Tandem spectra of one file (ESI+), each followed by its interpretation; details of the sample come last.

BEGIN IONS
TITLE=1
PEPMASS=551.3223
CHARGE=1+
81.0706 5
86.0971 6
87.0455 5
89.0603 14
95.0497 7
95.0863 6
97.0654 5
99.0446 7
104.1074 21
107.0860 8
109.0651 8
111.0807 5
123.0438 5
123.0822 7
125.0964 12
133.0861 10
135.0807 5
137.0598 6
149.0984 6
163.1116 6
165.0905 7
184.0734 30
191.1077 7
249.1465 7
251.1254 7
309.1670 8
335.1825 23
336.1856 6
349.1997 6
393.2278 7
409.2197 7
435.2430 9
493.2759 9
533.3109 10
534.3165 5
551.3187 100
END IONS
Losses from the precursor: H2O to 533.3109. Small ions: 135.0807 C9H11O+, 133.0861 C6H13O3+, 111.0807 C7H11O+, 109.0651 C7H9O+, 107.0860 C8H11+, 104.1074 C5H14NO+, 99.0446 C5H7O2+, 97.0654 C6H9O+, 95.0863 C7H11+, 95.0497 C6H7O+, 89.0603 C4H9O2+, 86.0971 C5H12N+, 81.0706 C6H9+. Often a marker: 133.0861 (polyethylene glycol unit), 104.1074 (choline), 89.0603 (polyethylene glycol unit); isomers are possible. Formula: undetermined. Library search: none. tR 4.0 min.

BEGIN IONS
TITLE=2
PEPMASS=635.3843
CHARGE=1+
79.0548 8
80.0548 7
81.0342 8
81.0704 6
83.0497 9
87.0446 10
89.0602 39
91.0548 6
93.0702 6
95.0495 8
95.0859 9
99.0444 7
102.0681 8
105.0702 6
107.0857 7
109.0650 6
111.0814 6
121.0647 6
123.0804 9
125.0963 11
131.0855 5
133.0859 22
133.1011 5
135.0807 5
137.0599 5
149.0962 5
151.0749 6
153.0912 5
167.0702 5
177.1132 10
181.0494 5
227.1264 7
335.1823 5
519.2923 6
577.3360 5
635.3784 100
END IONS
Small ions: 149.0962 C10H13O+, 135.0807 C9H11O+, 133.1011 C10H13+, 133.0859 C6H13O3+, 131.0855 C10H11+, 109.0650 C7H9O+, 107.0857 C8H11+, 105.0702 C8H9+, 99.0444 C5H7O2+, 95.0859 C7H11+, 95.0495 C6H7O+, 93.0702 C7H9+, 91.0548 C7H7+, 89.0602 C4H9O2+, 87.0446 C4H7O2+, 83.0497 C5H7O+, 81.0704 C6H9+, 81.0342 C5H5O+, 79.0548 C6H7+. Often a marker: 133.0859 (polyethylene glycol unit), 89.0602 (polyethylene glycol unit); isomers are possible. Formula: undetermined. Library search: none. tR 4.0 min.

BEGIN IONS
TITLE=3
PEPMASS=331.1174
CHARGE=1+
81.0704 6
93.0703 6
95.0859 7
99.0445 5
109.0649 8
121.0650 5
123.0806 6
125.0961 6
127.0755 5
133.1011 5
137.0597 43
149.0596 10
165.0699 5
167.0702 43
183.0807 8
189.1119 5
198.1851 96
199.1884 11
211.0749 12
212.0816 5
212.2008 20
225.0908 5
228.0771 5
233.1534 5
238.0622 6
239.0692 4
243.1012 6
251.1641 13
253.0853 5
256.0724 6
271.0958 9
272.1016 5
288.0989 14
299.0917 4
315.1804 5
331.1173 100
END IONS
C18H19O6+; most likely C18H18O6 as [M+H]+. No structure assigned. tR 3.9 min.

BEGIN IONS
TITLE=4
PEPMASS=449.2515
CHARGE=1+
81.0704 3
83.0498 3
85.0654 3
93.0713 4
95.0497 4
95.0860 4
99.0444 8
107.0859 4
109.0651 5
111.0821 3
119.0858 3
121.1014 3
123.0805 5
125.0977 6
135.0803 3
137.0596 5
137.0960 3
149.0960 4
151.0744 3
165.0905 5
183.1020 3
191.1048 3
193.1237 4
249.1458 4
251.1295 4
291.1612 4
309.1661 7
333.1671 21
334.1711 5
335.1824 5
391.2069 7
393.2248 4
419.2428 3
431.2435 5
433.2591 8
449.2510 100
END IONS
Losses from the precursor: CH2O to 419.2428. Small ions: 121.1014 C9H13+, 119.0858 C9H11+, 109.0651 C7H9O+, 107.0859 C8H11+, 99.0444 C5H7O2+, 95.0860 C7H11+, 95.0497 C6H7O+, 85.0654 C5H9O+, 83.0498 C5H7O+, 81.0704 C6H9+. Formula: undetermined. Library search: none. tR 3.9 min.

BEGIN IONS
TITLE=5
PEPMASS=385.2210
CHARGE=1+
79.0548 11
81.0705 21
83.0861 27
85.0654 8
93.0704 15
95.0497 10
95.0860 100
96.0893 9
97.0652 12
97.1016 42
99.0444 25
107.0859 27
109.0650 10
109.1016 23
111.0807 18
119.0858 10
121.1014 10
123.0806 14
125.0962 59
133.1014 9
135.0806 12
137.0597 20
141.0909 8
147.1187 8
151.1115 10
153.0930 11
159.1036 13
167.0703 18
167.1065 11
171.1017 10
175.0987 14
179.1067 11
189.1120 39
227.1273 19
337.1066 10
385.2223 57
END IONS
Tentative composition C20H33O7+. Another ion of the same compound would help confirm this. (p = 0.56). tR 4.0 min.
Peak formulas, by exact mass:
- 385.2223 C20H33O7+ precursor
- 227.1273 C12H19O4+
- 189.1120 C9H17O4+
- 179.1067 C11H15O2+
- 171.1017 C9H15O3+
- 167.1065 C10H15O2+
- 167.0703 C9H11O3+
- 151.1115 C10H15O+
- 141.0909 C8H13O2+
- 137.0597 C8H9O2+
- 135.0806 C9H11O+
- 133.1014 C10H13+
- 121.1014 C9H13+
- 119.0858 C9H11+
- 111.0807 C7H11O+
- 109.1016 C8H13+
- 109.0650 C7H9O+
- 107.0859 C8H11+
- 99.0444 C5H7O2+
- 97.1016 C7H13+
- 97.0652 C6H9O+
- 95.0860 C7H11+
- 95.0497 C6H7O+
- 93.0704 C7H9+
- 85.0654 C5H9O+
- 83.0861 C6H11+
- 81.0705 C6H9+
- 79.0548 C6H7+

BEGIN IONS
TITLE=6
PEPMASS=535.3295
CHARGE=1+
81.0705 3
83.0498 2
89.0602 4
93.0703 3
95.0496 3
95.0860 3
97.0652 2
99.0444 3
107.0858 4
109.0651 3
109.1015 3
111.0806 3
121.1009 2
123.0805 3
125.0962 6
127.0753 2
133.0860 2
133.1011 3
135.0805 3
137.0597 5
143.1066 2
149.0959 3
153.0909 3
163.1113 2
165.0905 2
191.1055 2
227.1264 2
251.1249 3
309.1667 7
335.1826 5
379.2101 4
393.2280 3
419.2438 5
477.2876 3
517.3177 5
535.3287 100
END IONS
Small ions: 135.0805 C9H11O+, 133.1011 C10H13+, 133.0860 C6H13O3+, 127.0753 C7H11O2+, 121.1009 C9H13+, 111.0806 C7H11O+, 109.1015 C8H13+, 109.0651 C7H9O+, 107.0858 C8H11+, 99.0444 C5H7O2+, 97.0652 C6H9O+, 95.0860 C7H11+, 95.0496 C6H7O+, 93.0703 C7H9+, 89.0602 C4H9O2+, 83.0498 C5H7O+, 81.0705 C6H9+. Often a marker: 133.0860 (polyethylene glycol unit), 89.0602 (polyethylene glycol unit); isomers are possible. Formula: undetermined. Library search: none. tR 4.0 min.

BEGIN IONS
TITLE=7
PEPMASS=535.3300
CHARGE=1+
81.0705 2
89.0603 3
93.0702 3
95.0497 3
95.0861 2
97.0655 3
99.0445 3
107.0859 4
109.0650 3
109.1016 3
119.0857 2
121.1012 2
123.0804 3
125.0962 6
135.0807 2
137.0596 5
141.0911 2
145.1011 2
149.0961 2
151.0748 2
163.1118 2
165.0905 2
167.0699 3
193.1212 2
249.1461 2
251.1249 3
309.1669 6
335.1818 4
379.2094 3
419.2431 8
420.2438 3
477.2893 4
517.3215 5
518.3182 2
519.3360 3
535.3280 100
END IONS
Losses from the precursor: H2O to 517.3215. Small ions: 163.1118 C11H15O+, 145.1011 C11H13+, 141.0911 C8H13O2+, 135.0807 C9H11O+, 121.1012 C9H13+, 119.0857 C9H11+, 109.1016 C8H13+, 109.0650 C7H9O+, 107.0859 C8H11+, 99.0445 C5H7O2+, 97.0655 C6H9O+, 95.0861 C7H11+, 95.0497 C6H7O+, 93.0702 C7H9+, 89.0603 C4H9O2+, 81.0705 C6H9+. Often a marker: 89.0603 (polyethylene glycol unit); isomers are possible. Formula: undetermined. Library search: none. tR 3.9 min.

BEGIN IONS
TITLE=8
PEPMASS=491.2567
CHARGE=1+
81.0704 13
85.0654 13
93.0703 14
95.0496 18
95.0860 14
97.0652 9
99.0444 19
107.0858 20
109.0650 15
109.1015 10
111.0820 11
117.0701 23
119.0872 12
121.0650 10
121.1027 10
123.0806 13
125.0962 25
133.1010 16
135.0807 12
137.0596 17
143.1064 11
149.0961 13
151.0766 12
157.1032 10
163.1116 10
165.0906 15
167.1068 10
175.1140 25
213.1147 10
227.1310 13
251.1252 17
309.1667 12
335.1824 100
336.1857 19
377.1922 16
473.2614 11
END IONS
Small ions: 149.0961 C10H13O+, 135.0807 C9H11O+, 133.1010 C10H13+, 121.0650 C8H9O+, 117.0701 C9H9+, 109.1015 C8H13+, 109.0650 C7H9O+, 107.0858 C8H11+, 99.0444 C5H7O2+, 97.0652 C6H9O+, 95.0860 C7H11+, 95.0496 C6H7O+, 93.0703 C7H9+, 85.0654 C5H9O+, 81.0704 C6H9+. Formula: undetermined. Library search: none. tR 3.9 min.

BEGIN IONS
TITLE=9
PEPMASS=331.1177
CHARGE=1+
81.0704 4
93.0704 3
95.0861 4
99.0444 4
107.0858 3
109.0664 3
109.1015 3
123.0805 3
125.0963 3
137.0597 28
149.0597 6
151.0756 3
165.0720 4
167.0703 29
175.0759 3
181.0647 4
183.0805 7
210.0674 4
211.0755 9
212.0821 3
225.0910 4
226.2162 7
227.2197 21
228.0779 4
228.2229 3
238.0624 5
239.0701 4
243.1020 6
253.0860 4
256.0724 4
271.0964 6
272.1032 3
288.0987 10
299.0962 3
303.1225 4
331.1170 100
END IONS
C18H19O6+; most likely C18H18O6 as [M+H]+. No structure assigned. (p = 0.80). tR 4.0 min.
Peak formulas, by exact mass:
- 331.1170 C18H19O6+ precursor
- 303.1225 C17H19O5+ (CO lost)
- 288.0987 C16H16O5+•
- 271.0964 C16H15O4+ (C2H4O2 lost)
- 256.0724 C15H12O4+•
- 253.0860 C16H13O3+ (C2H6O3 lost)
- 243.1020 C15H15O3+ (C3H4O3 lost)
- 239.0701 C15H11O3+ (C3H8O3 lost)
- 238.0624 C15H10O3+•
- 228.0779 C14H12O3+•
- 225.0910 C15H13O2+
- 211.0755 C14H11O2+
- 210.0674 C14H10O2+•
- 183.0805 C13H11O+
- 181.0647 C13H9O+
- 175.0759 C11H11O2+
- 167.0703 C9H11O3+
- 151.0756 C9H11O2+
- 149.0597 C9H9O2+
- 137.0597 C8H9O2+
- 109.1015 C8H13+
- 107.0858 C8H11+
- 99.0444 C5H7O2+
- 95.0861 C7H11+
- 93.0704 C7H9+
- 81.0704 C6H9+

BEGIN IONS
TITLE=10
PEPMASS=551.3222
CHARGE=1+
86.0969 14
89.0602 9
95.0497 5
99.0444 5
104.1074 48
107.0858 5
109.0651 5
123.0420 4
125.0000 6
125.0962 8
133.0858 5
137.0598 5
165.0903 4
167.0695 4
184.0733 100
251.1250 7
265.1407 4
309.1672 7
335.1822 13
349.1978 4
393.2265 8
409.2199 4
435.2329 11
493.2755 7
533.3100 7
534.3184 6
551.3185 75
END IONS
Small ions: 107.0858 C8H11+, 104.1074 C5H14NO+, 89.0602 C4H9O2+, 86.0969 C5H12N+. Often a marker: 104.1074 (choline); isomers are possible. Formula: undetermined. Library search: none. tR 3.9 min.

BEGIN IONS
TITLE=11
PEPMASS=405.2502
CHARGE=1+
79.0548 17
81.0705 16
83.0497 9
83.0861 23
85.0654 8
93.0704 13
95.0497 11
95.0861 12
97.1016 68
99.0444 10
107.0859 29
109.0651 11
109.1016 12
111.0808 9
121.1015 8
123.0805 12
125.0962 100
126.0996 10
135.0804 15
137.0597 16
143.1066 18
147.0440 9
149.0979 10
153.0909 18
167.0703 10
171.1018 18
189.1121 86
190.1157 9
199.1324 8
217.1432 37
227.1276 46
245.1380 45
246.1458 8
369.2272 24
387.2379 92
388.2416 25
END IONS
Tentative composition C20H37O8+. tR 3.9 min.
Peak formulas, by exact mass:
- 387.2379 C20H35O7+ (H2O lost)
- 369.2272 C20H33O6+ (2 H2O lost)
- 245.1380 C12H21O5+
- 227.1276 C12H19O4+
- 217.1432 C11H21O4+
- 199.1324 C11H19O3+
- 189.1121 C9H17O4+
- 171.1018 C9H15O3+
- 167.0703 C9H11O3+
- 153.0909 C9H13O2+
- 147.0440 C9H7O2+
- 143.1066 C8H15O2+
- 137.0597 C8H9O2+
- 135.0804 C9H11O+
- 121.1015 C9H13+
- 111.0808 C7H11O+
- 109.1016 C8H13+
- 109.0651 C7H9O+
- 107.0859 C8H11+
- 99.0444 C5H7O2+
- 97.1016 C7H13+
- 95.0861 C7H11+
- 95.0497 C6H7O+
- 93.0704 C7H9+
- 85.0654 C5H9O+
- 83.0861 C6H11+
- 83.0497 C5H7O+
- 81.0705 C6H9+
- 79.0548 C6H7+

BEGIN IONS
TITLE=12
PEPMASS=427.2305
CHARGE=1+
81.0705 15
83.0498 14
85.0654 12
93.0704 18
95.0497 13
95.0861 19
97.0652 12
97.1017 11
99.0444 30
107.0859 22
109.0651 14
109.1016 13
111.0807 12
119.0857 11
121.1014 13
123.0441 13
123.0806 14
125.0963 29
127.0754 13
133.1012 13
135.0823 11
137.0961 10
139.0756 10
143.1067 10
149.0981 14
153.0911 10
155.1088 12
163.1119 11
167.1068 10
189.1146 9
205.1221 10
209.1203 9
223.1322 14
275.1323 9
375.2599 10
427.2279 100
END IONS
Small ions: 163.1119 C11H15O+, 143.1067 C8H15O2+, 137.0961 C9H13O+, 133.1012 C10H13+, 127.0754 C7H11O2+, 123.0441 C7H7O2+, 121.1014 C9H13+, 119.0857 C9H11+, 111.0807 C7H11O+, 109.1016 C8H13+, 109.0651 C7H9O+, 107.0859 C8H11+, 99.0444 C5H7O2+, 97.1017 C7H13+, 97.0652 C6H9O+, 95.0861 C7H11+, 95.0497 C6H7O+, 93.0704 C7H9+, 85.0654 C5H9O+, 83.0498 C5H7O+, 81.0705 C6H9+. Candidate ion formulas, none certain: C26H35O3S+ 0.31; C20H36NaO8+ 0.17; C22H35O8+ 0.16. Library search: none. tR 3.9 min.

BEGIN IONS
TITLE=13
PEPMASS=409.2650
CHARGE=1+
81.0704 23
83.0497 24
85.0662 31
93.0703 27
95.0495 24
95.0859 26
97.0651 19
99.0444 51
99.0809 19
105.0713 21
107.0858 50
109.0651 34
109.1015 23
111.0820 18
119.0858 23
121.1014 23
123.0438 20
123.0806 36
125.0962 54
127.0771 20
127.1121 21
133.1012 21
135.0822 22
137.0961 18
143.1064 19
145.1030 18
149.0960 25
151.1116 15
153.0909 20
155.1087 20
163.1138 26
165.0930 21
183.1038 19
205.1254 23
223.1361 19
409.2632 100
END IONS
Small ions: 133.1012 C10H13+, 127.1121 C8H15O+, 121.1014 C9H13+, 119.0858 C9H11+, 109.1015 C8H13+, 109.0651 C7H9O+, 107.0858 C8H11+, 99.0809 C6H11O+, 99.0444 C5H7O2+, 97.0651 C6H9O+, 95.0859 C7H11+, 95.0495 C6H7O+, 93.0703 C7H9+, 83.0497 C5H7O+, 81.0704 C6H9+. Formula: undetermined. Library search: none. tR 3.9 min.

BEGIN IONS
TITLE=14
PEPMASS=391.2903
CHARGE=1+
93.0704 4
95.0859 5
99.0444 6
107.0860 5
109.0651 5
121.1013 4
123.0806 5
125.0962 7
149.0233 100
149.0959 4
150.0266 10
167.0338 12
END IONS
Small ions: 107.0860 C8H11+, 99.0444 C5H7O2+. Formula: undetermined. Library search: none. tR 3.9 min.

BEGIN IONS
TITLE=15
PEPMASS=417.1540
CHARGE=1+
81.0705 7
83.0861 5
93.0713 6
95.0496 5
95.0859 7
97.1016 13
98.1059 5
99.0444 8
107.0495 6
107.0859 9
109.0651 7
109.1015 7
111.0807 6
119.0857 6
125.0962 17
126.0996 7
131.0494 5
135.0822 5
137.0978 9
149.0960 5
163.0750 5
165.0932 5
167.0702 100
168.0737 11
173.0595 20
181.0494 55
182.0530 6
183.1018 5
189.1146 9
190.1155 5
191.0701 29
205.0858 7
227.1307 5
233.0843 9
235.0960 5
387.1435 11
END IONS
C22H25O8+; most likely C22H24O8 as [M+H]+. No structure assigned. (p = 0.78). tR 3.9 min.
Peak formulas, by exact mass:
- 387.1435 C21H23O7+ (CH2O lost)
- 235.0960 C13H15O4+
- 205.0858 C12H13O3+
- 191.0701 C11H11O3+
- 183.1018 C10H15O3+
- 181.0494 C9H9O4+
- 173.0595 C11H9O2+
- 167.0702 C9H11O3+
- 163.0750 C10H11O2+
- 149.0960 C10H13O+
- 131.0494 C9H7O+
- 119.0857 C9H11+
- 111.0807 C7H11O+
- 109.1015 C8H13+
- 109.0651 C7H9O+
- 107.0859 C8H11+
- 107.0495 C7H7O+
- 99.0444 C5H7O2+
- 97.1016 C7H13+
- 95.0859 C7H11+
- 95.0496 C6H7O+
- 83.0861 C6H11+
- 81.0705 C6H9+
Ranked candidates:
- COc1cc(C2OCC3C(c4cc(OC)c5c(c4)OCO5)OCC23)cc(OC)c1O as [M+H]+ 0.07
- COc1cc(C2OCC3C(c4cc(OC)c(O)c(OC)c4)OCC23)cc(C=O)c1O as [M+H]+ 0.04
- Ciwujiatone, COc1cc(C(=O)C2COC(c3cc(OC)c(O)c(OC)c3)C2CO)cc(OC)c1O as [M+H-H2O]+ 0.04
- 1-Acetoxypinoresinol, COc1cc(C2OCC3(OC(C)=O)C(c4ccc(O)c(OC)c4)OCC23)ccc1O as [M+H]+ 0.04
- something else 0.81

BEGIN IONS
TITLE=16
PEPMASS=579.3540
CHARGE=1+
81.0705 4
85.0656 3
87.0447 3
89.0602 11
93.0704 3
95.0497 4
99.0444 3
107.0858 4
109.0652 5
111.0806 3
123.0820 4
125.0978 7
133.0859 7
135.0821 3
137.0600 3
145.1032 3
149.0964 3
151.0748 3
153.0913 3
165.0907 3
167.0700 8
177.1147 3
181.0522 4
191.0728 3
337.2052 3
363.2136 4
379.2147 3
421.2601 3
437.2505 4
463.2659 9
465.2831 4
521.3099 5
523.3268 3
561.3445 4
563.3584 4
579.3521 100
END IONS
Tentative composition C32H51O9+. This scan alone may not settle the call. (p = 0.79). tR 3.9 min.
Peak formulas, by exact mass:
- 579.3521 C32H51O9+ precursor
- 561.3445 C32H49O8+ (H2O lost)
- 523.3268 C29H47O8+ (C3H4O lost)
- 521.3099 C29H45O8+ (C3H6O lost)
- 465.2831 C26H41O7+
- 421.2601 C24H37O6+
- 167.0700 C9H11O3+
- 165.0907 C10H13O2+
- 153.0913 C9H13O2+
- 151.0748 C9H11O2+
- 149.0964 C10H13O+
- 137.0600 C8H9O2+
- 111.0806 C7H11O+
- 109.0652 C7H9O+
- 107.0858 C8H11+
- 99.0444 C5H7O2+
- 95.0497 C6H7O+
- 93.0704 C7H9+
- 87.0447 C4H7O2+
- 85.0656 C5H9O+
- 81.0705 C6H9+

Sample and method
Organism or sample type: Homo sapiens
MS platform: Q Exactive
Study design: Untargeted LC-MS/MS of human skin swabs collected after people interacted with public drinking fountains, as a course project.
Run details: material: skin swab
Title: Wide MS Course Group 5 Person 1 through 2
